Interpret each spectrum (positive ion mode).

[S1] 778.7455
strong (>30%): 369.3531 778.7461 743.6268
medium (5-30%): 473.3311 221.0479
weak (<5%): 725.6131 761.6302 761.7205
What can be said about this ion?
Ion C53H96NO2+, likely [M+NH4]+ of C53H92O2; structure open. Class: Steroids and steroid derivatives. (p = 0.94). RT 12.0 min.

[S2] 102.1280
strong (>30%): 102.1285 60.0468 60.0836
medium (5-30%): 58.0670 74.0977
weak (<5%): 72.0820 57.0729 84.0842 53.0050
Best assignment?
Ion formula probably C6H16N+. Possibly formed in the source. RT 11.3 min.

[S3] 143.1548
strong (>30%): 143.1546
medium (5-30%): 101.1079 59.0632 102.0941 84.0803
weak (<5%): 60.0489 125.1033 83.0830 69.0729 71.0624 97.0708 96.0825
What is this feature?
Ion C8H19N2+, likely [M+H]+ of C8H18N2; structure open. Class: Organonitrogen compounds. (p = 0.87). RT 11.7 min.
Structure candidates for C8H18N2 [M+H]+, most likely first: N,N'-di(propan-2-yl)ethene-1,2-diamine, CC(C)NC=CNC(C)C (0.06); N,N'-di(propan-2-yl)ethanimidamide, CC(=NC(C)C)NC(C)C (0.06); something else (0.88)

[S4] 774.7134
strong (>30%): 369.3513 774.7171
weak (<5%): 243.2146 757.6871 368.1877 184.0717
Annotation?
A weak lead: CE 26:4, C53H88O2, [M+NH4]+. (p = 0.65). RT 11.5 min.

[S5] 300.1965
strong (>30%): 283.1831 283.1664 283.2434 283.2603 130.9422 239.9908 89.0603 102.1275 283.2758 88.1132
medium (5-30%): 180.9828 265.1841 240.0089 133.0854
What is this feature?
Ion formula probably C19H26NO2+. Some main peaks are unassigned, so the spectrum may be mixed. RT 12.1 min.

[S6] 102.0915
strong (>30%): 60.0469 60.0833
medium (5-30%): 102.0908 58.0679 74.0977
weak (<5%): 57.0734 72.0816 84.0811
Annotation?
Ion formula probably C5H12NO+. RT 11.4 min.

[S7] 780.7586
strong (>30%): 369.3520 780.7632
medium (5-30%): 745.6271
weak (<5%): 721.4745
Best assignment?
Likely the lipid CE 26:1 (C53H94O2, [M+NH4]+). (p = 0.76). RT 12.5 min.

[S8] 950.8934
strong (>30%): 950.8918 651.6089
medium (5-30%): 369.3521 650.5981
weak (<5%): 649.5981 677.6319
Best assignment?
Fragments: 651.6089 C45H79O2+, 369.3521 C27H45+. Ion formula probably C63H116NO4+. (p = 0.53). RT 11.8 min.
Structure candidates for C63H112O4 [M+NH4]+, most likely first: CCCCCCCCC=CCCCCCCCC(=O)OC(CCCCCC)CCCCCCCCCCC(=O)OC1CCC2(C)C(=CCC3C2CCC2(C)C(C(C)CCCC(C)C)CCC32)C1 (in silico) (0.11); something else (0.89)

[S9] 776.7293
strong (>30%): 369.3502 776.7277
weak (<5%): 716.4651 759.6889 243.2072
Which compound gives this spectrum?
A weak lead: CE 26:3, C53H90O2, [M+NH4]+. (p = 0.71). RT 11.8 min.

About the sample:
Organism or sample type: Homo sapiens
Dose: 200 µM oleate for 24 h
Medium: delipidated serum DMEM
Material: HuH-7_Lok liver cell line cells
Strain: HuH-7_Lok
Genotype: PNPLA3 wild type overexpression
Treatment: BSA-oleate
Project: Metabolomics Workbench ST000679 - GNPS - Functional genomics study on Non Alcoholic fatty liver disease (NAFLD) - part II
